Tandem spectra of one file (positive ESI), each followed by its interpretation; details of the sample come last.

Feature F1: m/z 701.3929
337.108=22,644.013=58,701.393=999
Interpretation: Ion formula C30H62NaO16+; adduct and structure open. Another ion of the same compound would help confirm this. RT = 4.1 min

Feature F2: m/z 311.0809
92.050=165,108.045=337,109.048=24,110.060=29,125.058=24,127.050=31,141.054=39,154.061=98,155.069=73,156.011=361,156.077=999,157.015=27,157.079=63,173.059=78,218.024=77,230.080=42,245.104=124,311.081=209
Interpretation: Likely Sulfadimethoxine, COc1cc(NS(=O)(=O)c2ccc(N)cc2)nc(OC)n1 (C12H14N4O4S, [M+H]+). Likely class: Benzene and substituted derivatives. Confidence 0.79. RT = 4.4 min.
Peak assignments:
  92.050 C6H6N+
  108.045 C6H6NO+
  154.061 C6H8N3O2+
  156.011 C6H6NO2S+
  156.077 C6H10N3O2+
  218.024 C6H8N3O4S+ (loss of C6H7N)
  245.104 C12H13N4O2+ (loss of H2O2S)
  311.081 precursor
Chance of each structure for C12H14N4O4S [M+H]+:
  Sulfadimethoxine, COc1cc(NS(=O)(=O)c2ccc(N)cc2)nc(OC)n1, p=0.79
  sulphamoprine, COc1cc(OC)nc(NS(=O)(=O)c2ccc(N)cc2)n1, p=0.09
  Sulfadoxine, COc1ncnc(NS(=O)(=O)c2ccc(N)cc2)c1OC, p=0.05
  not listed, p=0.07

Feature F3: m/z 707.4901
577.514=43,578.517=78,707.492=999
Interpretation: Tentative composition C35H72NaO12+. Another ion of the same compound would help confirm this. RT = 8.1 min

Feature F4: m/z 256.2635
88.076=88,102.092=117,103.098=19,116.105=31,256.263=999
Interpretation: Likely Palmitamide, CCCCCCCCCCCCCCCC(N)=O or a close isomer (C16H33NO, [M+H]+). Likely class: Fatty Acyls. Confidence 0.76. RT = 8.3 min.
Peak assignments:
  88.076 C4H10NO+
  102.092 C5H12NO+
  256.263 precursor
Chance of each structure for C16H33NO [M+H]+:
  Palmitamide, CCCCCCCCCCCCCCCC(N)=O, p=0.76
  not listed, p=0.24

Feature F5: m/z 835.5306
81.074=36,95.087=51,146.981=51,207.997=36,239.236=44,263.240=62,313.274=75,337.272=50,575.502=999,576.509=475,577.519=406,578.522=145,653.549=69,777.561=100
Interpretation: Tentatively the lipid PI 34:2 (C43H79O13P, [M+H]+). Confidence 0.63. RT = 8.7 min.
Peak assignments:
  239.236 C16H31O+
  313.274 C19H37O3+
  337.272 C21H37O3+
  575.502 C37H67O4+
  576.509 C37H68O4+•
  577.519 C37H69O4+

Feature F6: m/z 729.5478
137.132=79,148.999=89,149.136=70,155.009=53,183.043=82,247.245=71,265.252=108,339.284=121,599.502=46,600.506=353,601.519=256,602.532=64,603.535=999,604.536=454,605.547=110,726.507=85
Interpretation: [M+H]+ of C41H77O8P; a weak lead is CCCCCC=CCC=CCCCCCCCC(=O)OC(COC(=O)CCCCCCCCCCCCCCCCC)COP(=O)(O)OCC or something close to it. Confidence 0.62. RT = 9.1 min.
Peak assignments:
  137.132 C10H17+
  148.999 C4H6O4P+
  183.043 C5H12O5P+
  265.252 C18H33O+
  599.502 C39H67O4+
  601.519 C39H69O4+
  603.535 C39H71O4+
  605.547 C39H73O4+
Chance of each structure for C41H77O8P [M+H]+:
  CCCCCC=CCC=CCCCCCCCC(=O)OC(COC(=O)CCCCCCCCCCCCCCCCC)COP(=O)(O)OCC, p=0.62
  not listed, p=0.38

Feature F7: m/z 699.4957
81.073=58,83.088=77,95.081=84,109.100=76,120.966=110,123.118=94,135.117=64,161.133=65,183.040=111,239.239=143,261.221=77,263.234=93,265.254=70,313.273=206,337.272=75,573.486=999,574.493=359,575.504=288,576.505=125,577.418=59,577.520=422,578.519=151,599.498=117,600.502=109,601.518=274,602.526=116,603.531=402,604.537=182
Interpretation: C39H72O8P+; most likely C39H71O8P as [M+H]+. No structure assigned. Likely class: Glycerophospholipids. Confidence 0.94. RT = 9.2 min.
Peak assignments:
  109.100 C8H13+
  123.118 C9H15+
  135.117 C10H15+
  161.133 C12H17+
  261.221 C18H29O+
  265.254 C18H33O+
  313.273 C19H37O3+
  337.272 C21H37O3+
  573.486 C37H65O4+
  574.493 C37H66O4+•
  575.504 C37H67O4+
  577.520 C37H69O4+
  601.518 C39H69O4+ (loss of H3PO4)
  602.526 C39H70O4+•
  603.531 C39H71O4+ (loss of HO4P)
Chance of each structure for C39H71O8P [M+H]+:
  CCC=CCC=CCC=CCCCCCCCC(=O)OC(COC(=O)CCCCCCCCCCCCCCC)COP(=O)(O)OCC, p=0.30
  CCCCC=CCCCCCCCC(=O)OCC(COP(=O)(O)OCC)OC(=O)CCCCCCCCCC=CCC=CCCCCC, p=0.07
  CCC=CCC=CCC=CCCCCCCCC(=O)OCC(COP(=O)(O)OCC)OC(=O)CCCCCCCCCCCCCCC (in silico), p=0.04
  not listed, p=0.59

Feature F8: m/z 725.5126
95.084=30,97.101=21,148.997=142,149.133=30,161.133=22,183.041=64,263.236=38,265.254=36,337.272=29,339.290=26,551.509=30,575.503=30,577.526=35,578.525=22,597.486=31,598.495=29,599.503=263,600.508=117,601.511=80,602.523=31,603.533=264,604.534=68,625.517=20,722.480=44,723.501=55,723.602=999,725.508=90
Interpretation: Ion formula C41H74O8P+; adduct and structure open. This scan alone may not settle the call. RT = 9.6 min

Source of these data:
Mass spectrometer: maXis
This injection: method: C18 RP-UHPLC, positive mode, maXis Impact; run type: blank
Title: GFOP - Food - Plate12 fruit vegetable
MassIVE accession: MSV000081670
